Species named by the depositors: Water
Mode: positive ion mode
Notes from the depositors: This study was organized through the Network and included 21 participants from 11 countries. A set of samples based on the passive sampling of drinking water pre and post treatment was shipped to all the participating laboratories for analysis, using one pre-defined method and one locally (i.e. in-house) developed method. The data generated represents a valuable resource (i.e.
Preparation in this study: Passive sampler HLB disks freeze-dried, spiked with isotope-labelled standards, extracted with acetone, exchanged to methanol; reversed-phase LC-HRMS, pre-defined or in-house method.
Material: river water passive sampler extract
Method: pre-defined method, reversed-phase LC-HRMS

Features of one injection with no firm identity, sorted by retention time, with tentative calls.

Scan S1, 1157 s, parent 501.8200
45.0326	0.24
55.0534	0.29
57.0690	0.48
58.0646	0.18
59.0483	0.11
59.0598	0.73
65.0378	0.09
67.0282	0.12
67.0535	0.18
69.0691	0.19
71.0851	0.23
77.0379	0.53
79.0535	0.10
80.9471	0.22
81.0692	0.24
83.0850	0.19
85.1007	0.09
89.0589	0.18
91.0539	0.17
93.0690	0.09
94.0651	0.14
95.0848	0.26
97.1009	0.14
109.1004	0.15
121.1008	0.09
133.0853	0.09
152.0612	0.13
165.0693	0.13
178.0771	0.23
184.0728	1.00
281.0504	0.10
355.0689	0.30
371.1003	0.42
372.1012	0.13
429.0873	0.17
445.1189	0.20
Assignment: Small ions: 97.1009 C7H13+, 94.0651 C6H8N+, 91.0539 C7H7+. Commonly read as 91.0539 (benzyl or tropylium), though other structures fit.

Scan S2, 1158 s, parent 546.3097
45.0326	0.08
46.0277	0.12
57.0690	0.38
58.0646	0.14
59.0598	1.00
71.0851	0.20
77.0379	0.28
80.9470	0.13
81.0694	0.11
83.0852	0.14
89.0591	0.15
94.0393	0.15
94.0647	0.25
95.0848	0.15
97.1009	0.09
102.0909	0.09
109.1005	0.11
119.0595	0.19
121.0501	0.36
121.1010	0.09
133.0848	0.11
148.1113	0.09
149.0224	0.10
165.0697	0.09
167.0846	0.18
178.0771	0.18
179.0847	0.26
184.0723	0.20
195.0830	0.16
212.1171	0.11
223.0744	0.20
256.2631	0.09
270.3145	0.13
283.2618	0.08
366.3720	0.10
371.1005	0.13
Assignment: Small ions: 121.1010 C9H13+, 97.1009 C7H13+, 83.0852 C6H11+.

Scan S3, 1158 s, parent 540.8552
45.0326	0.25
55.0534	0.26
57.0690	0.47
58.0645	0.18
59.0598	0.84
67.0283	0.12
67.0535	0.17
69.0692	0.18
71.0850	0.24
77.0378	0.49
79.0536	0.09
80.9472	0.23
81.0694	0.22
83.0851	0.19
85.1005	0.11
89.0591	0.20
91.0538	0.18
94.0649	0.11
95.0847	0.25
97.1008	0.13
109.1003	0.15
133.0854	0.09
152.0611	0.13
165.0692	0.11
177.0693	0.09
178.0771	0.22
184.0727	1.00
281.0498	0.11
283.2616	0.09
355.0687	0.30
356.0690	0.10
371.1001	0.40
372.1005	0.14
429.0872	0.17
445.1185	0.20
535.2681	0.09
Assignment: Small ions: 94.0649 C6H8N+, 91.0538 C7H7+. Commonly read as 91.0538 (benzyl or tropylium), though other structures fit.

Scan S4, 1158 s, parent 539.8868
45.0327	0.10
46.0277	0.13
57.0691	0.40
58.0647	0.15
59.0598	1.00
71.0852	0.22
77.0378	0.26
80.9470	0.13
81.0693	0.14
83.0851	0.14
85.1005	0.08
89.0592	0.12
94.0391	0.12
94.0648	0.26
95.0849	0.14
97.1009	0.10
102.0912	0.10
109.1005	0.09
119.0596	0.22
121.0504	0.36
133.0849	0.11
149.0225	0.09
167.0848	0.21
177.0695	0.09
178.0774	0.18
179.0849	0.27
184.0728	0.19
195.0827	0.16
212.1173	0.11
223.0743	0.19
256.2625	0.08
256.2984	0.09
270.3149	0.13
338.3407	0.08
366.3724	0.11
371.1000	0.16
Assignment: Small ions: 102.0912 C5H12NO+, 97.1009 C7H13+, 94.0648 C6H8N+, 71.0852 C5H11+, 58.0647 C3H8N+.

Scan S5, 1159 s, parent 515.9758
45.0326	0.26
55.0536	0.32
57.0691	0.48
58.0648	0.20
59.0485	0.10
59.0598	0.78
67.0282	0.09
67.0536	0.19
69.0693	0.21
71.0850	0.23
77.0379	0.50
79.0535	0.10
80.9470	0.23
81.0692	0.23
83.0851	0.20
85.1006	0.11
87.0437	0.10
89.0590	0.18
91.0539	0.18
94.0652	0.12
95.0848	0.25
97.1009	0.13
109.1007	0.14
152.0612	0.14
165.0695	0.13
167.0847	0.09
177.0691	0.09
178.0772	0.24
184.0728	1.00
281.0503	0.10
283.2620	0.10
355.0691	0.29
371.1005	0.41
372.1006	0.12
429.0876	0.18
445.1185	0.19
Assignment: Small ions: 97.1009 C7H13+, 94.0652 C6H8N+, 91.0539 C7H7+, 87.0437 C4H7O2+, 83.0851 C6H11+, 58.0648 C3H8N+. Commonly read as 91.0539 (benzyl or tropylium), though other structures fit.

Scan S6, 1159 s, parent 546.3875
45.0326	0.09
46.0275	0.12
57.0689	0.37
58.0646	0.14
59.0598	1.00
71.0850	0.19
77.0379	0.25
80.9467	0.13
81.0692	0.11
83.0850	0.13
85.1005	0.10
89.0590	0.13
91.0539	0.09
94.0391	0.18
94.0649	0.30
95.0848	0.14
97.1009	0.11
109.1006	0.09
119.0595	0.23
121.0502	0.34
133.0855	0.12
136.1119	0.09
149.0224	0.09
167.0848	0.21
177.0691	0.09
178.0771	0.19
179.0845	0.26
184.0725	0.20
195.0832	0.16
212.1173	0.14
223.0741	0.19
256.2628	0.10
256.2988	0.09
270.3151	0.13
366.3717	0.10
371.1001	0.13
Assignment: Small ions: 136.1119 C9H14N+, 97.1009 C7H13+, 94.0649 C6H8N+, 91.0539 C7H7+.

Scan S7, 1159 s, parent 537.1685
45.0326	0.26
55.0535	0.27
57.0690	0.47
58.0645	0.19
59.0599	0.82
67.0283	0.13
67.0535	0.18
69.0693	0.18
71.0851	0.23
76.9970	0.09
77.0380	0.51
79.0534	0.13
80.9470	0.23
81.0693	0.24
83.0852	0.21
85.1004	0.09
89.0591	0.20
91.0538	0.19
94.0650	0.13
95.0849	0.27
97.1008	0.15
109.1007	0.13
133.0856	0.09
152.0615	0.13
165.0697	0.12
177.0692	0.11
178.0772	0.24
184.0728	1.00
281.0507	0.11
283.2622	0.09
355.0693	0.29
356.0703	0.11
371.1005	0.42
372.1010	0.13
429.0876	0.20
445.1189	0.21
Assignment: Small ions: 97.1008 C7H13+, 94.0650 C6H8N+, 91.0538 C7H7+, 83.0852 C6H11+. Commonly read as 91.0538 (benzyl or tropylium), though other structures fit.

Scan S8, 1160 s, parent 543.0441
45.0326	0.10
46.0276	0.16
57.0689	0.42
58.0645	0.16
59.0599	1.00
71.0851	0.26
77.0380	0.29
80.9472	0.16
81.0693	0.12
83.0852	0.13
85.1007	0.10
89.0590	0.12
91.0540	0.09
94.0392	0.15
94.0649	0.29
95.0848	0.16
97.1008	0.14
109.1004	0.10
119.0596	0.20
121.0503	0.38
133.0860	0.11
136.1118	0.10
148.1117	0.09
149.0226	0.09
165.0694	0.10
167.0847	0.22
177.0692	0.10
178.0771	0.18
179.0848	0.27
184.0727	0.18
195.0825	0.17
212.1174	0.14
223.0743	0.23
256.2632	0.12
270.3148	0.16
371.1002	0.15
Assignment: Small ions: 136.1118 C9H14N+, 97.1008 C7H13+, 94.0649 C6H8N+, 91.0540 C7H7+, 83.0852 C6H11+.

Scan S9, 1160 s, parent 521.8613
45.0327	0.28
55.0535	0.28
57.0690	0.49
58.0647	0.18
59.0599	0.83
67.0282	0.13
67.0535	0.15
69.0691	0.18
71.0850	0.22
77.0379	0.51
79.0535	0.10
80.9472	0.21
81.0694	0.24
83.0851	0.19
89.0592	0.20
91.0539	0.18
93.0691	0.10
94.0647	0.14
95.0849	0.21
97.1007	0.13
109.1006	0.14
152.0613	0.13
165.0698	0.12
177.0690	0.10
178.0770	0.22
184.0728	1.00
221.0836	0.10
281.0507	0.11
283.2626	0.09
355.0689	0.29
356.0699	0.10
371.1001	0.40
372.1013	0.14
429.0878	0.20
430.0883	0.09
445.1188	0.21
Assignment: Small ions: 91.0539 C7H7+, 58.0647 C3H8N+. Commonly read as 91.0539 (benzyl or tropylium), though other structures fit.

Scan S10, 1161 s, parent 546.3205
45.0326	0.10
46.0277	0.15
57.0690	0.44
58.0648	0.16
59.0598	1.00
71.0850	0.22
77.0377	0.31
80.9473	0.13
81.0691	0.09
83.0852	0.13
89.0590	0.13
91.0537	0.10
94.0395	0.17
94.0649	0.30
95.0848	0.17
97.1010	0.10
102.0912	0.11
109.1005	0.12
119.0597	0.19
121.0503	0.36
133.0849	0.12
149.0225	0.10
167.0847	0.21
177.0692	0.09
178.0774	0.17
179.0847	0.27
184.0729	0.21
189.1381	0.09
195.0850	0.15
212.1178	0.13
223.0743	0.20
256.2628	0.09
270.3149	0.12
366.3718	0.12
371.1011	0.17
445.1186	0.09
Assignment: Small ions: 102.0912 C5H12NO+, 97.1010 C7H13+, 94.0649 C6H8N+, 83.0852 C6H11+, 58.0648 C3H8N+.

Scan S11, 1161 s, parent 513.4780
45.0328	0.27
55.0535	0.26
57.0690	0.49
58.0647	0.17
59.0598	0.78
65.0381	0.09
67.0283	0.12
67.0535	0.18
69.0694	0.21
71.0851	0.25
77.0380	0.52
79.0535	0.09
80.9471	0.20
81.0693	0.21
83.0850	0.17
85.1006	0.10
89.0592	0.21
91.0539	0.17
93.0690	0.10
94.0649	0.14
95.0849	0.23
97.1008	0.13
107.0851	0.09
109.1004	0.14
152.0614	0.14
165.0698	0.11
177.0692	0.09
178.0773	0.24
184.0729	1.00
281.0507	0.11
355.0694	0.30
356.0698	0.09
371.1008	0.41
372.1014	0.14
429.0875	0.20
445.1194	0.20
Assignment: Small ions: 97.1008 C7H13+, 94.0649 C6H8N+, 91.0539 C7H7+, 58.0647 C3H8N+. Commonly read as 91.0539 (benzyl or tropylium), though other structures fit.

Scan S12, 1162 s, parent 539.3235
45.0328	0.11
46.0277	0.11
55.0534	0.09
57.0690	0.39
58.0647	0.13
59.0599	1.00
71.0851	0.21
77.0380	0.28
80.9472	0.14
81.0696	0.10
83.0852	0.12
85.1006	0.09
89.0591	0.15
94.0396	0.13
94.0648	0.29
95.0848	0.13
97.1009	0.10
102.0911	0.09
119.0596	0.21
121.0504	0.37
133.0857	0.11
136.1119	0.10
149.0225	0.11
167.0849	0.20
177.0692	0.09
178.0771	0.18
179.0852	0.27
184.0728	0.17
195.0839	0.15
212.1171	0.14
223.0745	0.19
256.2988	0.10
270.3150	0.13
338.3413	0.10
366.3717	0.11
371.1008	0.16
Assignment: Small ions: 136.1119 C9H14N+, 102.0911 C5H12NO+, 97.1009 C7H13+, 94.0648 C6H8N+, 94.0396 C4H4N3+, 83.0852 C6H11+, 81.0696 C6H9+.

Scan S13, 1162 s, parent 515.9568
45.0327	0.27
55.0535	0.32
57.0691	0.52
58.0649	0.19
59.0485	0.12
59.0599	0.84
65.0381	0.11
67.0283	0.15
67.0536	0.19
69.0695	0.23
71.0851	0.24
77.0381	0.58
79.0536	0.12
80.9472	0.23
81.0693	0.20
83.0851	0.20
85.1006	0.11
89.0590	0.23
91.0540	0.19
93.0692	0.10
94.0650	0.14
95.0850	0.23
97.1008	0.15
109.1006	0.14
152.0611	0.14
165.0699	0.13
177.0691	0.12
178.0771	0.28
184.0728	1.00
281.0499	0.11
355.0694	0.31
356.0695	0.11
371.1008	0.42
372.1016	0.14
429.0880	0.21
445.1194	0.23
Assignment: Small ions: 97.1008 C7H13+, 94.0650 C6H8N+, 91.0540 C7H7+, 83.0851 C6H11+, 71.0851 C5H11+, 69.0695 C5H9+, 58.0649 C3H8N+. Commonly read as 91.0540 (benzyl or tropylium), though other structures fit.

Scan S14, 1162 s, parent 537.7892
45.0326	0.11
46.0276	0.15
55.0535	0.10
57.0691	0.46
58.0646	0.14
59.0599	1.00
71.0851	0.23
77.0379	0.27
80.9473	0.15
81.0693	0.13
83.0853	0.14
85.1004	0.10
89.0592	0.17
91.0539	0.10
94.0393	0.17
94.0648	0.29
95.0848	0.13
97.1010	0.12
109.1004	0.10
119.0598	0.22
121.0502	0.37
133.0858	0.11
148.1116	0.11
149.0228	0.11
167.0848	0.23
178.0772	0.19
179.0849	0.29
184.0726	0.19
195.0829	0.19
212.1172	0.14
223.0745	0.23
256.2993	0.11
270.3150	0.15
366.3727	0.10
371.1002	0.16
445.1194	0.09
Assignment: Small ions: 97.1010 C7H13+, 94.0648 C6H8N+, 91.0539 C7H7+, 83.0853 C6H11+.

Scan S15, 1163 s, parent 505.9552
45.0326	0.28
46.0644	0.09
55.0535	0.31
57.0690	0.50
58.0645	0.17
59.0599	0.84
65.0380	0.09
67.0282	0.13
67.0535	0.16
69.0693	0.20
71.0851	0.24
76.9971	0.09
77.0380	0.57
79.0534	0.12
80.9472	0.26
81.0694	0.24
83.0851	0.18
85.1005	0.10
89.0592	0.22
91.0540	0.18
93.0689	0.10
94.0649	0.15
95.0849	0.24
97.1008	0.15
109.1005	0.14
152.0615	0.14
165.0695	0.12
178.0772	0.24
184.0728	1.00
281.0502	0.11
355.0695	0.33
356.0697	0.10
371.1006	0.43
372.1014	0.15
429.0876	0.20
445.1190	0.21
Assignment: Small ions: 94.0649 C6H8N+, 91.0540 C7H7+. Commonly read as 91.0540 (benzyl or tropylium), though other structures fit.
